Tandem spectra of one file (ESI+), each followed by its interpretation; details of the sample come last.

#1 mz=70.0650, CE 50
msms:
  - [41.038, 1, "C3H5+ (loss of CH3N)"]
  - [43.054, 1, "C3H7+ (loss of HCN)"]
  - [68.049, 1]
  - [70.065, 100, "C4H8N+ precursor"]
ID: Composition C4H8N+; not identified further. Possibly formed in the source. (p = 0.99). Retention 11.2 min.

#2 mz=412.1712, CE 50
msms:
  - [56.049, 36, "C3H6N+"]
  - [58.065, 11, "C3H8N+"]
  - [70.065, 9, "C4H8N+"]
  - [74.060, 100, "C3H8NO+"]
  - [84.044, 76, "C4H6NO+"]
  - [85.028, 12, "C4H5O2+"]
  - [91.054, 4, "C7H7+"]
  - [101.071, 29, "C4H9N2O+"]
  - [102.055, 44, "C4H8NO2+"]
  - [112.075, 24, "C6H10NO+"]
  - [119.049, 10, "C8H7O+"]
  - [122.060, 4, "C7H8NO+"]
  - [123.044, 8, "C7H7O2+"]
  - [124.076, 7, "C7H10NO+"]
  - [136.076, 47, "C8H10NO+"]
  - [140.070, 66, "C7H10NO2+"]
  - [141.066, 4, "C6H9N2O2+"]
  - [147.044, 4, "C9H7O2+"]
  - [158.081, 10, "C7H12NO3+"]
  - [159.076, 8, "C6H11N2O3+"]
  - [165.054, 17, "C9H9O3+"]
  - [168.066, 16, "C8H10NO3+"]
  - [170.045, 5, "C7H8NO4+"]
  - [182.081, 17, "C9H12NO3+"]
  - [185.092, 24, "C8H13N2O3+"]
  - [203.103, 84, "C8H15N2O4+"]
  - [231.098, 13, "C9H15N2O5+"]
  - [247.108, 11, "C13H15N2O3+"]
  - [293.113, 10, "C14H17N2O5+"]
ID: Tentatively Thr-Glu-Tyr, CC(O)C(N)C(=O)NC(CCC(=O)O)C(=O)NC(Cc1ccc(O)cc1)C(=O)O or a related isomer (C18H25N3O8, [M+H]+). (p = 0.52). Retention 11.2 min.
Chance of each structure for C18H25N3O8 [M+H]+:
Thr-Glu-Tyr, CC(O)C(N)C(=O)NC(CCC(=O)O)C(=O)NC(Cc1ccc(O)cc1)C(=O)O (0.40)
Glu-Thr-Tyr, CC(O)C(NC(=O)C(N)CCC(=O)O)C(=O)NC(Cc1ccc(O)cc1)C(=O)O (0.04)
none of these (0.56)

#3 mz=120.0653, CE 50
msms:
  - [42.034, 5, "C2H4N+ (loss of C2H6O3)"]
  - [56.049, 73, "C3H6N+ (loss of CH2O2 + H2O)"]
  - [57.034, 6, "C3H5O+ (loss of CH5NO2)"]
  - [74.006, 4]
  - [74.060, 80, "C3H8NO+ (loss of CH2O2)"]
  - [77.039, 7]
  - [84.044, 7, "C4H6NO+ (loss of 2 H2O)"]
  - [91.054, 11]
  - [93.070, 19]
  - [102.055, 15, "C4H8NO2+ (loss of H2O)"]
  - [103.054, 100]
ID: Composition C4H10NO3+; not identified further. Likely class: Carboxylic acids and derivatives. (p = 1.00). Retention 11.2 min.

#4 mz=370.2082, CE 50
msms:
  - [69.070, 5, "C5H9+"]
  - [74.060, 6, "C3H8NO+"]
  - [83.060, 5, "C4H7N2+"]
  - [86.096, 36, "C5H12N+"]
  - [95.060, 7, "C5H7N2+"]
  - [110.071, 100, "C5H8N3+"]
  - [156.077, 79, "C6H10N3O2+"]
  - [239.114, 14, "C10H15N4O3+"]
  - [257.124, 17, "C10H17N4O4+"]
ID: Tentatively CCC(C)C(N)C(=O)NC(C(=O)NC(Cc1cnc[nH]1)C(=O)O)C(C)O or a related isomer (C16H27N5O5, [M+H]+). Likely class: Polypeptides. (p = 0.52). Retention 11.2 min.
Chance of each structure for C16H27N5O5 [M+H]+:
CCC(C)C(N)C(=O)NC(C(=O)NC(Cc1cnc[nH]1)C(=O)O)C(C)O (0.39)
CC(C)CC(N)C(=O)NC(C(=O)NC(Cc1cnc[nH]1)C(=O)O)C(C)O (0.03)
none of these (0.58)

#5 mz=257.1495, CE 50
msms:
  - [70.065, 24, "C4H8N+"]
  - [98.060, 44, "C5H8NO+"]
  - [98.096, 100, "C6H12N+"]
  - [110.071, 8]
  - [126.055, 9, "C6H8NO2+"]
  - [156.076, 5]
ID: Ion C12H21N2O4+, likely [M+H]+ of C12H20N2O4; structure open. Likely class: Carboxylic acids and derivatives. (p = 0.75). Retention 11.1 min.
Chance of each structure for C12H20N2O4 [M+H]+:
CCC(C)C(NC(=O)CN1CCCC1=O)C(=O)O (0.10)
CC(C)CC(NC(=O)C1CCCN1C=O)C(=O)O (in silico) (0.06)
CCC(C)C(NC(=O)C1CCCN1C=O)C(=O)O (in silico) (0.05)
CC(C)CC(NC(=O)CN1CCCC1=O)C(=O)O (0.03)
none of these (0.76)

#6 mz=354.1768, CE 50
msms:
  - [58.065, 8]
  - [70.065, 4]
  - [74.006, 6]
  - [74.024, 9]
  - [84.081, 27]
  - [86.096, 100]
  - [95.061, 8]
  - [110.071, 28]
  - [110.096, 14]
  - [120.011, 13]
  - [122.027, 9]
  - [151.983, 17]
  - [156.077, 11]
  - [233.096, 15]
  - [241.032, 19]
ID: Tentative formulas, best first: C15H24N5O5+ (score 0.53, explains 58%). Top candidate: [M+H]+ of C15H23N5O5. Under C15H24N5O5+: assigned ions: 156.077 C6H10N3O2+, 110.096 C7H12N+, 110.071 C5H8N3+, 95.061 C5H7N2+, 86.096 C5H12N+, 84.081 C5H10N+, 74.024 C2H4NO2+, 70.065 C4H8N+, 58.065 C3H8N+. The spectrum may be mixed. Retention 11.2 min.

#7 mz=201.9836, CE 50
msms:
  - [74.006, 100, "C2H4NS+"]
  - [86.096, 7]
  - [88.103, 6]
  - [120.011, 79, "C3H6NO2S+ (loss of H2O3S)"]
  - [142.090, 7]
ID: [M+H]+ of C3H7NO5S2, probably Cysteine-S-sulfate, NC(CSS(=O)(=O)O)C(=O)O. (p = 0.86). Retention 11.2 min.
Chance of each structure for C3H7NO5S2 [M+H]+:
Cysteine-S-sulfate, NC(CSS(=O)(=O)O)C(=O)O (0.86)
none of these (0.14)

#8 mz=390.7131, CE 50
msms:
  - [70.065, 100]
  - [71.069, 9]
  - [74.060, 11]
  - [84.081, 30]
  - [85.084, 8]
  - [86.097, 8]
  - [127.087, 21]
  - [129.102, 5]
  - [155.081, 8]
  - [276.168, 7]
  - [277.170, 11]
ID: Low-mass fragments fit 155.081 C7H11N2O2+, 127.087 C6H11N2O+, 86.097 C5H12N+, 84.081 C5H10N+, 74.060 C3H8NO+, 70.065 C4H8N+. Commonly read as 84.081 (lysine or pipecolate immonium), 70.065 (proline immonium), though other structures fit. The spectrum may be mixed. Retention 11.2 min.

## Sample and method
Organism: Escherichia coli
MS platform: Thermo Orbitrap Exploris 240
Dose: 4x MIC
Time: 4 h
Material: culture supernatant
Strain: clinical isolate
Study: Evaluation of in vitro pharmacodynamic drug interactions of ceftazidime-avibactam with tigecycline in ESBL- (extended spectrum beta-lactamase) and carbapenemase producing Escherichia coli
